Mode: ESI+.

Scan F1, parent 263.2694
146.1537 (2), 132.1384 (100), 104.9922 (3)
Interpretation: Tentative composition C14H35N2O2+. Confidence 0.74. Eluted at 25.7 min.
Assigned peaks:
- m/z 132.1384 C7H18NO+ loss of C7H17NO

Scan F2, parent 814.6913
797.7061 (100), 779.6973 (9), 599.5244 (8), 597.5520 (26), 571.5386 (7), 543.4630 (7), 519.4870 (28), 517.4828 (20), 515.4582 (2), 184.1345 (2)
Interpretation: Tentative composition C51H92NO6+. A better scan would help confirm this. Much of the strong signal is not assigned to this ion. Eluted at 25.7 min.

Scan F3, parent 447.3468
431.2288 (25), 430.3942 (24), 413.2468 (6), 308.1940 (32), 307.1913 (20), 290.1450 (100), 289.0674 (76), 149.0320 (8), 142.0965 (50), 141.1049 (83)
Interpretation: Tentative composition C28H47O4+. Much of the strong signal is not assigned to this ion. Eluted at 25.7 min.

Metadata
Organism or sample type: Homo sapiens
MS platform: LTQ Velos ETD
Material: blood plasma
Method: LC-MS/MS lipidomics, positive mode
Clinical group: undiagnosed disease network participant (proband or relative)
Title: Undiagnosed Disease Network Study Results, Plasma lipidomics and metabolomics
